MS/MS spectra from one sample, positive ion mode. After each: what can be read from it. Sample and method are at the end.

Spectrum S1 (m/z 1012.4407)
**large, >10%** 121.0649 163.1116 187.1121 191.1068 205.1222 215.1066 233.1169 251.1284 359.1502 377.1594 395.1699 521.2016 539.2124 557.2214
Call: Fragments with one fitting formula: 163.1116 C11H15O+, 121.0649 C8H9O+. tR 4.9 min.

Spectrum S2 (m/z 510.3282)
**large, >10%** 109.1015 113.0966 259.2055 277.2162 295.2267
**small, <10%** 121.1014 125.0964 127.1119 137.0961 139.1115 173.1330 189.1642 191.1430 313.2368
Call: Likely formula C24H44O10 ([M+NH4]+, ion C24H48NO10+). (p = 0.95). tR 4.9 min.
Peak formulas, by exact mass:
- 313.2368 C18H33O4+ (loss of C6H15NO6)
- 277.2162 C18H29O2+
- 259.2055 C18H27O+
- 191.1430 C13H19O+
- 189.1642 C14H21+
- 173.1330 C13H17+
- 139.1115 C9H15O+
- 137.0961 C9H13O+
- 127.1119 C8H15O+
- 125.0964 C8H13O+
- 121.1014 C9H13+
- 113.0966 C7H13O+
- 109.1015 C8H13+

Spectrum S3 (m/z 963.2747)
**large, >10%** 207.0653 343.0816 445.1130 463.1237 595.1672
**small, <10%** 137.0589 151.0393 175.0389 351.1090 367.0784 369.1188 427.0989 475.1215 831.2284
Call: Ion formula probably C44H51O24+. A better scan would help confirm this. (p = 0.59). tR 4.7 min.
Chance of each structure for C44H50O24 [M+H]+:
- COc1cc(C=CC(=O)OCC2OC(OC3C(Oc4c(-c5ccc(O)cc5)oc5cc(OC6OC(CO)C(O)C(O)C6O)cc(OC)c5c4=O)OC(CO)C(O)C3O)C(O)C(O)C2O)ccc1O (in silico) (7%)
- COc1ccc(-c2oc3cc(OC4OC(CO)C(O)C(O)C4O)cc(O)c3c(=O)c2OC2OC(CO)C(O)C(O)C2OC2OC(COC(=O)C=Cc3ccc(O)c(OC)c3)C(O)C(O)C2O)cc1 (in silico) (3%)
- not listed (90%)
Peak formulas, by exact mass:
- 595.1672 C27H31O15+
- 463.1237 C22H23O11+
- 445.1130 C22H21O10+
- 369.1188 C17H21O9+
- 343.0816 C18H15O7+
- 207.0653 C11H11O4+
- 175.0389 C10H7O3+
- 151.0393 C8H7O3+
- 137.0589 C8H9O2+

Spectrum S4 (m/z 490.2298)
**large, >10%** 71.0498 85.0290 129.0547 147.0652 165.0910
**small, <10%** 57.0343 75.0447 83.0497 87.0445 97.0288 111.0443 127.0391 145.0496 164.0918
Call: Tentatively Eugenol rutinoside, C=CCc1ccc(OC2OC(COC3OC(C)C(O)C(O)C3O)C(O)C(O)C2O)c(OC)c1 or a related isomer (C22H32O11, [M+NH4]+). (p = 0.52). tR 4.8 min.
Chance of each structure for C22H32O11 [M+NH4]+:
- Eugenol rutinoside, C=CCc1ccc(OC2OC(COC3OC(C)C(O)C(O)C3O)C(O)C(O)C2O)c(OC)c1 (35%)
- not listed (65%)
Peak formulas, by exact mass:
- 165.0910 C10H13O2+
- 164.0918 C6H14NO4+
- 147.0652 C6H11O4+
- 145.0496 C6H9O4+
- 129.0547 C6H9O3+
- 127.0391 C6H7O3+
- 85.0290 C4H5O2+
- 83.0497 C5H7O+
- 75.0447 C3H7O2+
- 71.0498 C4H7O+
- 57.0343 C3H5O+

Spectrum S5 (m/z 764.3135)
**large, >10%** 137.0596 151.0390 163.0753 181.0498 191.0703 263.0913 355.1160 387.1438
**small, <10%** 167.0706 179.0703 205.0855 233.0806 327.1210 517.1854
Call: Tentatively COc1cc(C2OC(c3cc(OC)c(OC(CO)C(O)c4ccc(OC5OC(CO)C(O)C(O)C5O)c(OC)c4)c(OC)c3)C3COCC23)ccc1O or a related isomer (C37H46O16, [M+NH4]+). Likely class: Lignan glycosides. (p = 0.52). tR 5.1 min.
Peak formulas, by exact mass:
- 387.1438 C21H23O7+
- 263.0913 C14H15O5+
- 233.0806 C13H13O4+
- 205.0855 C12H13O3+
- 191.0703 C11H11O3+
- 181.0498 C9H9O4+
- 179.0703 C10H11O3+
- 167.0706 C9H11O3+
- 163.0753 C10H11O2+
- 151.0390 C8H7O3+
- 137.0596 C8H9O2+

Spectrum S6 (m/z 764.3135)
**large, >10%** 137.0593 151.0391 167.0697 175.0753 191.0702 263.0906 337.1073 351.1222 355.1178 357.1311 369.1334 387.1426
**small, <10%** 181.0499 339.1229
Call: Tentatively COc1cc(C2OC(c3cc(OC)c(OC(CO)C(O)c4ccc(OC5OC(CO)C(O)C(O)C5O)c(OC)c4)c(OC)c3)C3COCC23)ccc1O or a related isomer (C37H46O16, [M+NH4]+). Likely class: Lignan glycosides. (p = 0.52). tR 5.0 min.
Peak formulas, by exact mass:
- 369.1334 C21H21O6+
- 355.1178 C20H19O6+
- 351.1222 C21H19O5+
- 339.1229 C20H19O5+
- 337.1073 C20H17O5+
- 263.0906 C14H15O5+
- 191.0702 C11H11O3+
- 181.0499 C9H9O4+
- 175.0753 C11H11O2+
- 167.0697 C9H11O3+
- 151.0391 C8H7O3+
- 137.0593 C8H9O2+

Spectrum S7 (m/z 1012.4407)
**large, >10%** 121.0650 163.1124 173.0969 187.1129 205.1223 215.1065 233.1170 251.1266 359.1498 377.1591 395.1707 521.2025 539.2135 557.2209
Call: Fragments with one fitting formula: 121.0650 C8H9O+. tR 5.0 min.

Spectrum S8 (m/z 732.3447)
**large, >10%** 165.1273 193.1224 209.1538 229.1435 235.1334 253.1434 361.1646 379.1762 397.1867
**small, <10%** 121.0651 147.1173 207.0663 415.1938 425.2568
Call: Ion formula probably C34H54NO16+. A better scan would help confirm this. (p = 0.77). tR 4.9 min.
Peak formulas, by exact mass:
- 397.1867 C20H29O8+
- 379.1762 C20H27O7+
- 361.1646 C20H25O6+
- 253.1434 C14H21O4+
- 235.1334 C14H19O3+
- 229.1435 C12H21O4+
- 209.1538 C13H21O2+
- 207.0663 C11H11O4+
- 193.1224 C12H17O2+
- 165.1273 C11H17O+
- 147.1173 C11H15+
- 121.0651 C8H9O+

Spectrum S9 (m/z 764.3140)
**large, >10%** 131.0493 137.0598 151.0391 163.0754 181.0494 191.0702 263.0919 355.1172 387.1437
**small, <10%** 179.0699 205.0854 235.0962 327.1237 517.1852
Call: Tentatively COc1cc(C2OC(c3cc(OC)c(OC(CO)C(O)c4ccc(OC5OC(CO)C(O)C(O)C5O)c(OC)c4)c(OC)c3)C3COCC23)ccc1O or a related isomer (C37H46O16, [M+NH4]+). Likely class: Lignan glycosides. (p = 0.52). tR 5.1 min.
Peak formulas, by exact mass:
- 387.1437 C21H23O7+
- 355.1172 C20H19O6+
- 327.1237 C19H19O5+
- 263.0919 C14H15O5+
- 235.0962 C13H15O4+
- 205.0854 C12H13O3+
- 191.0702 C11H11O3+
- 181.0494 C9H9O4+
- 179.0699 C10H11O3+
- 163.0754 C10H11O2+
- 151.0391 C8H7O3+
- 137.0598 C8H9O2+
- 131.0493 C9H7O+

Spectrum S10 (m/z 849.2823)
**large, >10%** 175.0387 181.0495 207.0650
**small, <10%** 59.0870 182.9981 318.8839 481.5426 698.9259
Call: Ion formula probably C40H49O20+. (p = 0.81). tR 4.7 min.
Peak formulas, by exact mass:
- 207.0650 C11H11O4+
- 181.0495 C9H9O4+
- 175.0387 C10H7O3+

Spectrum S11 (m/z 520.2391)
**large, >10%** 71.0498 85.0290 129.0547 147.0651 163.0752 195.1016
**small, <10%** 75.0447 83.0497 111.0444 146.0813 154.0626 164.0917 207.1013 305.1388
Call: Tentatively C=CCc1cc(OC)c(OC2OC(COC3OC(C)C(O)C(O)C3O)C(O)C(O)C2O)c(OC)c1 or a related isomer (C23H34O12, [M+NH4]+). Likely class: Organooxygen compounds. (p = 0.52). tR 4.8 min.
Chance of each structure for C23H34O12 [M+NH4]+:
- C=CCc1cc(OC)c(OC2OC(COC3OC(C)C(O)C(O)C3O)C(O)C(O)C2O)c(OC)c1 (38%)
- not listed (62%)
Peak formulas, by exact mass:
- 207.1013 C12H15O3+
- 195.1016 C11H15O3+
- 164.0917 C6H14NO4+
- 163.0752 C10H11O2+
- 147.0651 C6H11O4+
- 129.0547 C6H9O3+
- 111.0444 C6H7O2+
- 85.0290 C4H5O2+
- 83.0497 C5H7O+
- 75.0447 C3H7O2+
- 71.0498 C4H7O+

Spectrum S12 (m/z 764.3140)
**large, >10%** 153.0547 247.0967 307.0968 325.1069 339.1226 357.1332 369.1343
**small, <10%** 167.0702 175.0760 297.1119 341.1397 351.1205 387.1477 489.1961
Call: Tentatively COc1cc(C(O)C(CO)Oc2c(OC)cc(C3Oc4c(OC)cc(C=CCO)cc4C3COC3OC(CO)C(O)C(O)C3O)cc2OC)ccc1O or a related isomer (C37H46O16, [M+NH4]+). Likely class: 2-arylbenzofuran flavonoids. (p = 0.50). tR 4.7 min.
Chance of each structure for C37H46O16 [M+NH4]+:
- COc1cc(C(O)C(CO)Oc2c(OC)cc(C3Oc4c(OC)cc(C=CCO)cc4C3COC3OC(CO)C(O)C(O)C3O)cc2OC)ccc1O (13%)
- COc1cc(C(O)C(CO)Oc2c(OC)cc(C3Oc4c(OC)cc(C=CCO)cc4C3CO)cc2OC)ccc1OC1OC(CO)C(O)C(O)C1O (in silico) (3%)
- not listed (84%)
Peak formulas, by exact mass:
- 369.1343 C21H21O6+
- 357.1332 C20H21O6+
- 339.1226 C20H19O5+
- 325.1069 C19H17O5+
- 307.0968 C19H15O4+
- 297.1119 C18H17O4+
- 247.0967 C14H15O4+
- 175.0760 C11H11O2+
- 167.0702 C9H11O3+
- 153.0547 C8H9O3+

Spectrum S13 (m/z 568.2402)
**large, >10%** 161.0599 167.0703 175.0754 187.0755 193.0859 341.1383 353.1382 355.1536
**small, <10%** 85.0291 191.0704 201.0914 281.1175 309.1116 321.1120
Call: Tentatively COc1cc(C2Oc3c(OC)cc(C=CCO)cc3C2COC2OC(CO)C(O)C(O)C2O)cc(OC)c1O or a related isomer (C27H34O12, [M+NH4]+). Likely class: 2-arylbenzofuran flavonoids. (p = 0.52). tR 4.7 min.
Peak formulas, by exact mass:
- 355.1536 C21H23O5+
- 341.1383 C20H21O5+
- 309.1116 C19H17O4+
- 201.0914 C13H13O2+
- 193.0859 C11H13O3+
- 191.0704 C11H11O3+
- 187.0755 C12H11O2+
- 175.0754 C11H11O2+
- 167.0703 C9H11O3+
- 161.0599 C10H9O2+
- 85.0291 C4H5O2+

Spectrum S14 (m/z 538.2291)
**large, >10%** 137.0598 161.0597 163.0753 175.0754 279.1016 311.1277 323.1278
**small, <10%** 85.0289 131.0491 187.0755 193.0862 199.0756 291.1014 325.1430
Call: Tentatively COc1cc(C2Oc3c(OC)cc(C=CCO)cc3C2COC2OC(CO)C(O)C(O)C2O)ccc1O or a related isomer (C26H32O11, [M+NH4]+). Likely class: 2-arylbenzofuran flavonoids. (p = 0.52). tR 4.8 min.
Chance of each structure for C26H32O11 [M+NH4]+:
- Dehydrodiconiferyl alcohol 4-O-beta-D-glucopyranoside, COc1cc(C2Oc3c(OC)cc(C=CCO)cc3C2CO)ccc1OC1OC(CO)C(O)C(O)C1O (30%)
- COc1cc(C2Oc3c(OC)cc(C=CCO)cc3C2COC2OC(CO)C(O)C(O)C2O)ccc1O (5%)
- COc1cc(C2Oc3c(OC)cc(C=CCOC4OC(CO)C(O)C(O)C4O)cc3C2CO)ccc1O (5%)
- not listed (60%)
Peak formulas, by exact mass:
- 325.1430 C20H21O4+
- 311.1277 C19H19O4+
- 291.1014 C19H15O3+
- 279.1016 C18H15O3+
- 199.0756 C13H11O2+
- 193.0862 C11H13O3+
- 187.0755 C12H11O2+
- 175.0754 C11H11O2+
- 163.0753 C10H11O2+
- 161.0597 C10H9O2+
- 137.0598 C8H9O2+
- 131.0491 C9H7O+
- 85.0289 C4H5O2+

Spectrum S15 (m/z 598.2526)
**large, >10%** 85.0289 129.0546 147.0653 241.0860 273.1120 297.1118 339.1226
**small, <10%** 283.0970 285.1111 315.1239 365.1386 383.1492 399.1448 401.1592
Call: Ranked ion formulas (unconfirmed): C32H37N3NaO7+, score 0.11. Fragments with one fitting formula: 147.0653 C6H11O4+, 129.0546 C6H9O3+, 85.0289 C4H5O2+. tR 5.0 min.

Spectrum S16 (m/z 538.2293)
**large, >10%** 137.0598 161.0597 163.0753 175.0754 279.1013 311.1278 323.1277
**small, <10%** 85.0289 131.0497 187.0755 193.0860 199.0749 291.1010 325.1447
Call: Tentatively COc1cc(C2Oc3c(OC)cc(C=CCO)cc3C2COC2OC(CO)C(O)C(O)C2O)ccc1O or a related isomer (C26H32O11, [M+NH4]+). Likely class: 2-arylbenzofuran flavonoids. (p = 0.52). tR 4.7 min.
Chance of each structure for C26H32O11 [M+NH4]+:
- Dehydrodiconiferyl alcohol 4-O-beta-D-glucopyranoside, COc1cc(C2Oc3c(OC)cc(C=CCO)cc3C2CO)ccc1OC1OC(CO)C(O)C(O)C1O (30%)
- COc1cc(C2Oc3c(OC)cc(C=CCO)cc3C2COC2OC(CO)C(O)C(O)C2O)ccc1O (5%)
- COc1cc(C2Oc3c(OC)cc(C=CCOC4OC(CO)C(O)C(O)C4O)cc3C2CO)ccc1O (5%)
- not listed (60%)
Peak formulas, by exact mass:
- 311.1278 C19H19O4+
- 291.1010 C19H15O3+
- 279.1013 C18H15O3+
- 199.0749 C13H11O2+
- 193.0860 C11H13O3+
- 187.0755 C12H11O2+
- 175.0754 C11H11O2+
- 163.0753 C10H11O2+
- 161.0597 C10H9O2+
- 137.0598 C8H9O2+
- 131.0497 C9H7O+
- 85.0289 C4H5O2+

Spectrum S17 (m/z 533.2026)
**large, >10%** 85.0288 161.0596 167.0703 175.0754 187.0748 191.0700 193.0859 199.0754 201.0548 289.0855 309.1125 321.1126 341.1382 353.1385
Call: Tentatively COc1cc(C2Oc3c(OC)cc(C=CCO)cc3C2COC2OC(CO)C(O)C(O)C2O)cc(OC)c1O or a related isomer (C27H34O12, [M+H-H2O]+). Likely class: 2-arylbenzofuran flavonoids. (p = 0.52). tR 4.7 min.
Peak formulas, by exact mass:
- 353.1385 C21H21O5+ (loss of C6H12O6)
- 341.1382 C20H21O5+ (loss of C7H12O6)
- 321.1126 C20H17O4+
- 309.1125 C19H17O4+
- 289.0855 C19H13O3+
- 201.0548 C12H9O3+
- 199.0754 C13H11O2+
- 193.0859 C11H13O3+
- 191.0700 C11H11O3+
- 187.0748 C12H11O2+
- 175.0754 C11H11O2+
- 167.0703 C9H11O3+
- 161.0596 C10H9O2+
- 85.0288 C4H5O2+

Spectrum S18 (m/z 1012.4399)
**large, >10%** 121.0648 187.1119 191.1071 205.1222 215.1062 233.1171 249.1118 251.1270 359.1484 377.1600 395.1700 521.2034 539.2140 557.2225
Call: Fragments with one fitting formula: 121.0648 C8H9O+. tR 5.0 min.

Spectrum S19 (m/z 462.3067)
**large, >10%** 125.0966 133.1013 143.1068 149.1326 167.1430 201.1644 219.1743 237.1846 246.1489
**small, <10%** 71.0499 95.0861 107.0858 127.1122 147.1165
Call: Likely formula C23H40O8 ([M+NH4]+, ion C23H44NO8+). (p = 0.81). tR 5.1 min.
Peak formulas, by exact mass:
- 246.1489 C15H20NO2+
- 237.1846 C15H25O2+
- 219.1743 C15H23O+
- 201.1644 C15H21+
- 167.1430 C11H19O+
- 149.1326 C11H17+
- 147.1165 C11H15+
- 143.1068 C8H15O2+
- 133.1013 C10H13+
- 127.1122 C8H15O+
- 125.0966 C8H13O+
- 107.0858 C8H11+
- 95.0861 C7H11+
- 71.0499 C4H7O+

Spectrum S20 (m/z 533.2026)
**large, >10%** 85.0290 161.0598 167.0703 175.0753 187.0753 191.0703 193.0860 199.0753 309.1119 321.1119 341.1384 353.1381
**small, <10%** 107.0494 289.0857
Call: Tentatively COc1cc(C2Oc3c(OC)cc(C=CCO)cc3C2COC2OC(CO)C(O)C(O)C2O)cc(OC)c1O or a related isomer (C27H34O12, [M+H-H2O]+). Likely class: 2-arylbenzofuran flavonoids. (p = 0.52). tR 4.7 min.
Peak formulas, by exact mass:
- 353.1381 C21H21O5+ (loss of C6H12O6)
- 341.1384 C20H21O5+ (loss of C7H12O6)
- 321.1119 C20H17O4+
- 309.1119 C19H17O4+
- 289.0857 C19H13O3+
- 199.0753 C13H11O2+
- 193.0860 C11H13O3+
- 191.0703 C11H11O3+
- 187.0753 C12H11O2+
- 175.0753 C11H11O2+
- 167.0703 C9H11O3+
- 161.0598 C10H9O2+
- 107.0494 C7H7O+
- 85.0290 C4H5O2+

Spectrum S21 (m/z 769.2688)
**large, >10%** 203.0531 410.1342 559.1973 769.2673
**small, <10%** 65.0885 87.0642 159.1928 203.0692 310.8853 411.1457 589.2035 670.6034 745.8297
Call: Likely formula C37H46O16 ([M+Na]+, ion C37H46NaO16+). tR 4.8 min.

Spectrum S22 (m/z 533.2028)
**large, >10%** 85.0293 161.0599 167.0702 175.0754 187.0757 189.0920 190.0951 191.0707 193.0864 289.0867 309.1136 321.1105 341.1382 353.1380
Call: Tentatively COc1cc(C2Oc3c(OC)cc(C=CCO)cc3C2COC2OC(CO)C(O)C(O)C2O)cc(OC)c1O or a related isomer (C27H34O12, [M+H-H2O]+). Likely class: 2-arylbenzofuran flavonoids. (p = 0.51). tR 4.9 min.
Peak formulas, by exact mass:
- 353.1380 C21H21O5+ (loss of C6H12O6)
- 341.1382 C20H21O5+ (loss of C7H12O6)
- 289.0867 C19H13O3+
- 193.0864 C11H13O3+
- 191.0707 C11H11O3+
- 189.0920 C12H13O2+
- 187.0757 C12H11O2+
- 175.0754 C11H11O2+
- 167.0702 C9H11O3+
- 161.0599 C10H9O2+
- 85.0293 C4H5O2+

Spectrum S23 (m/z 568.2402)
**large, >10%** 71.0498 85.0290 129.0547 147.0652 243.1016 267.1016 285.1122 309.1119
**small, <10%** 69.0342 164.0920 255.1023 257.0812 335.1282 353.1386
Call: Tentatively COc1cc(C=Cc2ccc(O)cc2)cc(OC2OC(COC3OC(C)C(O)C(O)C3O)C(O)C(O)C2O)c1 or a related isomer (C27H34O12, [M+NH4]+). Likely class: Stilbenes. (p = 0.52). tR 4.9 min.
Peak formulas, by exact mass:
- 309.1119 C19H17O4+
- 285.1122 C17H17O4+
- 267.1016 C17H15O3+
- 257.0812 C15H13O4+
- 255.1023 C16H15O3+
- 243.1016 C15H15O3+
- 164.0920 C6H14NO4+
- 147.0652 C6H11O4+
- 129.0547 C6H9O3+
- 85.0290 C4H5O2+
- 71.0498 C4H7O+
- 69.0342 C4H5O+

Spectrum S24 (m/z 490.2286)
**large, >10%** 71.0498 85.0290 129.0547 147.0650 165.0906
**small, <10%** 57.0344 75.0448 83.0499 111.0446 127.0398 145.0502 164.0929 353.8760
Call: Tentatively Eugenol rutinoside, C=CCc1ccc(OC2OC(COC3OC(C)C(O)C(O)C3O)C(O)C(O)C2O)c(OC)c1 or a related isomer (C22H32O11, [M+NH4]+). (p = 0.52). tR 4.8 min.
Chance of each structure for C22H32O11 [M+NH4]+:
- Eugenol rutinoside, C=CCc1ccc(OC2OC(COC3OC(C)C(O)C(O)C3O)C(O)C(O)C2O)c(OC)c1 (35%)
- not listed (65%)
Peak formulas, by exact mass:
- 165.0906 C10H13O2+
- 147.0650 C6H11O4+
- 129.0547 C6H9O3+
- 127.0398 C6H7O3+
- 111.0446 C6H7O2+
- 85.0290 C4H5O2+
- 83.0499 C5H7O+
- 75.0448 C3H7O2+
- 71.0498 C4H7O+
- 57.0344 C3H5O+

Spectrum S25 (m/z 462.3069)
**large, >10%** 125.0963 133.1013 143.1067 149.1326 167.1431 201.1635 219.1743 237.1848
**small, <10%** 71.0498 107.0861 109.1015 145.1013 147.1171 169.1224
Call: Likely formula C23H40O8 ([M+NH4]+, ion C23H44NO8+). (p = 0.81). tR 5.1 min.
Peak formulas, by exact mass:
- 237.1848 C15H25O2+
- 219.1743 C15H23O+
- 201.1635 C15H21+
- 169.1224 C10H17O2+
- 167.1431 C11H19O+
- 149.1326 C11H17+
- 147.1171 C11H15+
- 145.1013 C11H13+
- 143.1067 C8H15O2+
- 133.1013 C10H13+
- 125.0963 C8H13O+
- 109.1015 C8H13+
- 107.0861 C8H11+
- 71.0498 C4H7O+

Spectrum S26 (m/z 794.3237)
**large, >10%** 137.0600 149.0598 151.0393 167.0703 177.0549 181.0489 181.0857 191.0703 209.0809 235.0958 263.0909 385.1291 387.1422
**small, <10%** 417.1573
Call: Tentatively COc1cc(C(O)C(CO)Oc2c(OC)cc(C3OC(c4cc(OC)c(O)c(OC)c4)C4COCC34)cc2OC)ccc1OC1OC(CO)C(O)C(O)C1O or a related isomer (C38H48O17, [M+NH4]+). Likely class: Lignan glycosides. (p = 0.52). tR 5.1 min.
Peak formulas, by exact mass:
- 385.1291 C21H21O7+
- 263.0909 C14H15O5+
- 235.0958 C13H15O4+
- 209.0809 C11H13O4+
- 191.0703 C11H11O3+
- 181.0857 C10H13O3+
- 181.0489 C9H9O4+
- 177.0549 C10H9O3+
- 167.0703 C9H11O3+
- 151.0393 C8H7O3+
- 149.0598 C9H9O2+
- 137.0600 C8H9O2+

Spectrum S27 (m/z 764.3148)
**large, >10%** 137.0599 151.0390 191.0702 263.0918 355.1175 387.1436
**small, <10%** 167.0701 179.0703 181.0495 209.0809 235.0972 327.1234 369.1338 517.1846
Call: Tentatively COc1cc(C2OC(c3cc(OC)c(OC(CO)C(O)c4ccc(OC5OC(CO)C(O)C(O)C5O)c(OC)c4)c(OC)c3)C3COCC23)ccc1O or a related isomer (C37H46O16, [M+NH4]+). Likely class: Lignan glycosides. (p = 0.52). tR 5.1 min.
Peak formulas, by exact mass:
- 387.1436 C21H23O7+
- 369.1338 C21H21O6+
- 355.1175 C20H19O6+
- 327.1234 C19H19O5+
- 263.0918 C14H15O5+
- 235.0972 C13H15O4+
- 209.0809 C11H13O4+
- 191.0702 C11H11O3+
- 181.0495 C9H9O4+
- 179.0703 C10H11O3+
- 167.0701 C9H11O3+
- 151.0390 C8H7O3+
- 137.0599 C8H9O2+

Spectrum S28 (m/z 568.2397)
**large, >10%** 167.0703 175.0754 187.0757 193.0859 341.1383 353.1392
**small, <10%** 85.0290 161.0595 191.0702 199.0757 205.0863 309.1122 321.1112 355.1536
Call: Tentatively COc1cc(C2Oc3c(OC)cc(C=CCO)cc3C2COC2OC(CO)C(O)C(O)C2O)cc(OC)c1O or a related isomer (C27H34O12, [M+NH4]+). Likely class: 2-arylbenzofuran flavonoids. (p = 0.52). tR 4.7 min.
Peak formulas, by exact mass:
- 355.1536 C21H23O5+
- 341.1383 C20H21O5+
- 309.1122 C19H17O4+
- 205.0863 C12H13O3+
- 199.0757 C13H11O2+
- 193.0859 C11H13O3+
- 191.0702 C11H11O3+
- 187.0757 C12H11O2+
- 175.0754 C11H11O2+
- 167.0703 C9H11O3+
- 161.0595 C10H9O2+

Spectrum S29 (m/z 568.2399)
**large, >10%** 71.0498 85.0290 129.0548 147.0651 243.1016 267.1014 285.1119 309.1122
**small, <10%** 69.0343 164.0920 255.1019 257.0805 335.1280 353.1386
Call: Tentatively COc1cc(C=Cc2ccc(O)cc2)cc(OC2OC(COC3OC(C)C(O)C(O)C3O)C(O)C(O)C2O)c1 or a related isomer (C27H34O12, [M+NH4]+). Likely class: Stilbenes. (p = 0.52). tR 4.9 min.
Peak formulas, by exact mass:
- 309.1122 C19H17O4+
- 285.1119 C17H17O4+
- 267.1014 C17H15O3+
- 257.0805 C15H13O4+
- 255.1019 C16H15O3+
- 243.1016 C15H15O3+
- 164.0920 C6H14NO4+
- 147.0651 C6H11O4+
- 129.0548 C6H9O3+
- 85.0290 C4H5O2+
- 71.0498 C4H7O+
- 69.0343 C4H5O+

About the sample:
Source given for the study: Viridiplantae
Acquired on: Orbitrap Fusion
Material: leaf
Setting: botanical garden, adult live plants
Title: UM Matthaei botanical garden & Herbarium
